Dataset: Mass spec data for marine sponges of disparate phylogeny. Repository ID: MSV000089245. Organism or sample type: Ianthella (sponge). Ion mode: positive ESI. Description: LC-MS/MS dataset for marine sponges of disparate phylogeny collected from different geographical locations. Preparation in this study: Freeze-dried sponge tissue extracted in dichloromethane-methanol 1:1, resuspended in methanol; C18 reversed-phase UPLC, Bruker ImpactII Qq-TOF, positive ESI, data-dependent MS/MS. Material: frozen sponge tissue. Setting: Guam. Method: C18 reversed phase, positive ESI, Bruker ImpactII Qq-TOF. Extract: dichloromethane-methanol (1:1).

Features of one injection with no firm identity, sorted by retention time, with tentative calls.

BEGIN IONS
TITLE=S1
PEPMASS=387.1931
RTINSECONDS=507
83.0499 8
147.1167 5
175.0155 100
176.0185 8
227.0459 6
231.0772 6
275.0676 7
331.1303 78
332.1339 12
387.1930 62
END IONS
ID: Losses from the precursor: C4H8 to 331.1303. Main product ions: 331.1303 C15H24O6P+, 175.0155 C6H8O4P+. Tentative composition C19H32O6P+. Estimated probability 0.66.
Chance of each structure for C19H31O6P [M+H]+: CC(C)(C)c1ccc(OP2(=O)OCC(CO)(CO)CO2)c(C(C)(C)C)c1 (in silico): 0.18 | not listed: 0.82

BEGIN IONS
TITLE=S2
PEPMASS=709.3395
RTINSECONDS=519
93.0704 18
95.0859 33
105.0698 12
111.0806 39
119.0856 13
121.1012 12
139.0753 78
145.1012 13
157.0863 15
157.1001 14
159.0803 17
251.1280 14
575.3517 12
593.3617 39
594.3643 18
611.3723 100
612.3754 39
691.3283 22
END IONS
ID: Losses from the precursor: H2O to 691.3283. By mass alone: 157.0863 C8H13O3+, 145.1012 C11H13+, 121.1012 C9H13+, 119.0856 C9H11+, 105.0698 C8H9+, 95.0859 C7H11+, 93.0704 C7H9+. No confident formula. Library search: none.

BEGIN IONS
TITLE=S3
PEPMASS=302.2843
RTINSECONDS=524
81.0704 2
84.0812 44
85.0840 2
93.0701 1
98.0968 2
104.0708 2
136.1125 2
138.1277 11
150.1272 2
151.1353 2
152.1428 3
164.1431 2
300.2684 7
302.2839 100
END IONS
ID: The ion is C21H36N+. A better scan would help confirm this. Estimated probability 0.97.

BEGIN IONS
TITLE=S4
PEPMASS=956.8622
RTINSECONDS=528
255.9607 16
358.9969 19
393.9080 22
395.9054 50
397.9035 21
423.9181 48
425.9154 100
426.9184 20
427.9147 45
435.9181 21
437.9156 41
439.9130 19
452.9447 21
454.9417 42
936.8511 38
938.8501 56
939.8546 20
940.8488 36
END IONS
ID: Losses from the precursor: H2O to 938.8501. No confident formula. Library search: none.

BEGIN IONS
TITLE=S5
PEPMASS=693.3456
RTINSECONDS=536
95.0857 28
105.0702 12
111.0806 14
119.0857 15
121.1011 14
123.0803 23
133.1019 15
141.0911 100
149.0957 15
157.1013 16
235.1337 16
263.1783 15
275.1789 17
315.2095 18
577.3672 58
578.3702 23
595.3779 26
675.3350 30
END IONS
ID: Losses from the precursor: H2O to 675.3350. By mass alone: 157.1013 C12H13+, 133.1019 C10H13+, 121.1011 C9H13+, 119.0857 C9H11+, 105.0702 C8H9+, 95.0857 C7H11+. No confident formula. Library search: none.

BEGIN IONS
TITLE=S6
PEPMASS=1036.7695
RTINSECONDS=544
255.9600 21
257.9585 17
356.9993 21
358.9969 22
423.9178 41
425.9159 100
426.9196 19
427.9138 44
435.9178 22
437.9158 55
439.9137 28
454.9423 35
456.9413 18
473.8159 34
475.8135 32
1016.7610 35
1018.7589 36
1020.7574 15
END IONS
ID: Losses from the precursor: H2O to 1018.7589, HF to 1016.7610. No confident formula. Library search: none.

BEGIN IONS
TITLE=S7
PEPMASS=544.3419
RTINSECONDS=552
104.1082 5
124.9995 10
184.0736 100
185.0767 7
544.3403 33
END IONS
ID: Assigned ions: 184.0736 C5H15NO4P+, 124.9995 C2H6O4P+. Tentatively the lipid LPC 20:4 (C28H50NO7P, [M+H]+). Estimated probability 0.53.

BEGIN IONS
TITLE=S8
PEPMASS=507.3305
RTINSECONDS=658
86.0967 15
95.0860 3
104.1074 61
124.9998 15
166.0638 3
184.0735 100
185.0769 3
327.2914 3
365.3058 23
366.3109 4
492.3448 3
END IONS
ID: By mass alone: 104.1074 C5H14NO+, 86.0967 C5H12N+. No confident formula. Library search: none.

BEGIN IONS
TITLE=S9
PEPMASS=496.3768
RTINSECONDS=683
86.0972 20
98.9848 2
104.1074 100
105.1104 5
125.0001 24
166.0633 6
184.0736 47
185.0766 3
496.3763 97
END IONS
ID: Likely the lipid LPC O-17:0 (C25H54NO6P, [M+H]+). Estimated probability 0.80.

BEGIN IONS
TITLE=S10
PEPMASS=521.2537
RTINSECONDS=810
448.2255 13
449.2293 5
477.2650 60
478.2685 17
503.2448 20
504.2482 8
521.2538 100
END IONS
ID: Losses from the precursor: H2O to 503.2448, CO2 to 477.2650. Likely formula C32H32N4O3 ([M+H]+, ion C32H33N4O3+). Estimated probability 0.72.

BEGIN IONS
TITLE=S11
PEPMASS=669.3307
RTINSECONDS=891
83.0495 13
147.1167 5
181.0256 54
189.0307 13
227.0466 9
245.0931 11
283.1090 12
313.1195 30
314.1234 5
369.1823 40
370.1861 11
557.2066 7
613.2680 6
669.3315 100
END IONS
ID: Losses from the precursor: C4H8 to 613.2680. Fragment formulas: 369.1823 C19H30O5P+, 181.0256 C5H10O5P+. Tentative composition C34H55O9P2+. Estimated probability 0.57.

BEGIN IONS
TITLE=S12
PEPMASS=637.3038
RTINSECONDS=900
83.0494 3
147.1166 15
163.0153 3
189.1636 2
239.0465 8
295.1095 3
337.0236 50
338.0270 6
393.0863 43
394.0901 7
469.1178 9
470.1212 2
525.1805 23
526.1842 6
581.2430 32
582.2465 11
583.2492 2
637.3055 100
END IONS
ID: Losses from the precursor: C4H8 to 581.2430. Tentative composition C33H51O8P2+. Estimated probability 0.58.

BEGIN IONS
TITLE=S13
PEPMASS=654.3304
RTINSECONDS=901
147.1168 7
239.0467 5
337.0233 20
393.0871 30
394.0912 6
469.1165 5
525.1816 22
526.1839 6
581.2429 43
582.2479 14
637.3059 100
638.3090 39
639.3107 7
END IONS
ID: Losses from the precursor: NH3 to 637.3059. By mass alone: 147.1168 C11H15+. Formula candidates: C40H45N3NaO4+ (96% of fragment height). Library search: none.

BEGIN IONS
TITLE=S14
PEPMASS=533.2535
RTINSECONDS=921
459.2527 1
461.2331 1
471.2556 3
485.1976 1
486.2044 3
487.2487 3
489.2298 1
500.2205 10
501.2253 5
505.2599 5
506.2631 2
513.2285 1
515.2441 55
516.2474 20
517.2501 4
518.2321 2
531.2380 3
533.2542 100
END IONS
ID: Losses from the precursor: H2O to 515.2441. Tentative composition C33H33N4O3+. Estimated probability 0.60.

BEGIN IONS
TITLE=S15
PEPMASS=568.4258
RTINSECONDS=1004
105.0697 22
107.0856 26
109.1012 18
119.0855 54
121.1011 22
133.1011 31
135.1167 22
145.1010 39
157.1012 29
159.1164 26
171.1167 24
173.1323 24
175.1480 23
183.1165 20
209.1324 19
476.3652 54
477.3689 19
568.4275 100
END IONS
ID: By mass alone: 173.1323 C13H17+, 171.1167 C13H15+, 159.1164 C12H15+, 157.1012 C12H13+, 145.1010 C11H13+, 133.1011 C10H13+, 119.0855 C9H11+, 107.0856 C8H11+. Formula candidates: C38H54N3O+ (96% of fragment height). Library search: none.

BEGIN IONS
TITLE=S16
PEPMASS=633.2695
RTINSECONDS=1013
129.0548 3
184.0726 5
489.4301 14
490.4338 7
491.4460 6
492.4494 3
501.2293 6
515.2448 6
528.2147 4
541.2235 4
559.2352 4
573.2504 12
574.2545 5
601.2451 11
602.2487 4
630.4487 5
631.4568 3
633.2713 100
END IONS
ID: Losses from the precursor: CH4O to 601.2451, C2H4O2 to 573.2504, C5H8O4 to 501.2293. No confident formula. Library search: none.

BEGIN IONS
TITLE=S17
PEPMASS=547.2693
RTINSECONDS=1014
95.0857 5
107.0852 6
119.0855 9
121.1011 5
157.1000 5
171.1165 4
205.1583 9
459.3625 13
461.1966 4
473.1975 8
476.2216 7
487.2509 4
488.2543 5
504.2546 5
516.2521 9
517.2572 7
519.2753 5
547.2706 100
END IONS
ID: Losses from the precursor: CO to 519.2753, CH2O to 517.2572, C2H4O2 to 487.2509. By mass alone: 171.1165 C13H15+, 121.1011 C9H13+, 119.0855 C9H11+, 107.0852 C8H11+, 95.0857 C7H11+. No confident formula. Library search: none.

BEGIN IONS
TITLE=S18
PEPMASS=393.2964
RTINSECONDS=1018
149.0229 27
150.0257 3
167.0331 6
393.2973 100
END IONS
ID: Likely formula C22H42O4 ([M+Na]+, ion C22H42NaO4+).

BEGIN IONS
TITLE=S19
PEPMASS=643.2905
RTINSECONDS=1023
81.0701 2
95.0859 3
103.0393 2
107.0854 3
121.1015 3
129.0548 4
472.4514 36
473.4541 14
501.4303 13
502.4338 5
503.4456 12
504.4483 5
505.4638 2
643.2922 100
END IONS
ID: By mass alone: 121.1015 C9H13+, 107.0854 C8H11+, 103.0393 C4H7O3+, 95.0859 C7H11+, 81.0701 C6H9+. No confident formula. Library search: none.

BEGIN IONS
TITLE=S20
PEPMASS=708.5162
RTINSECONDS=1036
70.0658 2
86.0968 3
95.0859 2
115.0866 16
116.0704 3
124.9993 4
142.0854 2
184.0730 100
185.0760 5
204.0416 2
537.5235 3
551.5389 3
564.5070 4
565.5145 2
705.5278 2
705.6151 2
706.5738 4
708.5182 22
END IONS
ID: Tentative composition C37H75NO9P+. Estimated probability 0.77.
Chance of each structure for C37H75NO9P [M]+: CCCCCCCCCCCCCCCC(=O)OCC(COP(=O)(O)OCC[N+](C)(C)C)OC(=O)CCCCCCCCCCCOC: 0.09 | not listed: 0.91

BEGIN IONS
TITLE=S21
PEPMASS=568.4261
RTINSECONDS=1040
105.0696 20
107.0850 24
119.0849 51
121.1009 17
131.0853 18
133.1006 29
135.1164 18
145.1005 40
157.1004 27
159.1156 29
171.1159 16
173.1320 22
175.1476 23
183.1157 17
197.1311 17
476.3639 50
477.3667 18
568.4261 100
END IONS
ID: By mass alone: 173.1320 C13H17+, 145.1005 C11H13+, 135.1164 C10H15+, 133.1006 C10H13+, 131.0853 C10H11+, 119.0849 C9H11+, 107.0850 C8H11+, 105.0696 C8H9+. No confident formula. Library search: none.

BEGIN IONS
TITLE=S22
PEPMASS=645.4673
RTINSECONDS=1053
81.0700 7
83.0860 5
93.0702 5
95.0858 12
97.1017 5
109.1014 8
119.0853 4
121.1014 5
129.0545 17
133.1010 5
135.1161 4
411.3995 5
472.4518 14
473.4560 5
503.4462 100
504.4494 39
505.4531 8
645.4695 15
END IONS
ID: Fragments: 129.0545 C6H9O3+, 121.1014 C9H13+, 109.1014 C8H13+, 95.0858 C7H11+, 83.0860 C6H11+, 81.0700 C6H9+. Tentative composition C37H66NaO7+. Estimated probability 0.52.

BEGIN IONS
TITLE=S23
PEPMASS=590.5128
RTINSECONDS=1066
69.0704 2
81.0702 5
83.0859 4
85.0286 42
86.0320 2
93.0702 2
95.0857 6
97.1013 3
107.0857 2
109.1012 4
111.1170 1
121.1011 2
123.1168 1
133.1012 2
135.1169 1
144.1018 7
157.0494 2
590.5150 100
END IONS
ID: By mass alone: 121.1011 C9H13+, 109.1012 C8H13+, 97.1013 C7H13+, 95.0857 C7H11+, 85.0286 C4H5O2+, 83.0859 C6H11+, 81.0702 C6H9+. Formula candidates: C37H68NO4+ (96% of fragment height). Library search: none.

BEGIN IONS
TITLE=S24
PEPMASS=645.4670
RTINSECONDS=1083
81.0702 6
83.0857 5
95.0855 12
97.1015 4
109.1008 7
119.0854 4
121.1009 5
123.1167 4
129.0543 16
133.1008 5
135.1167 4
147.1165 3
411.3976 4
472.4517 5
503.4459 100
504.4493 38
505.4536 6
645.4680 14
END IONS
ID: Tentative composition C37H66NaO7+. Estimated probability 0.52.

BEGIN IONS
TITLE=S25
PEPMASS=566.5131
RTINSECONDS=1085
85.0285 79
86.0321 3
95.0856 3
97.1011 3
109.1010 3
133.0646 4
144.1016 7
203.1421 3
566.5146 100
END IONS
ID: By mass alone: 85.0285 C4H5O2+. Formula candidates: C35H68NO4+ (84% of fragment height). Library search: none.
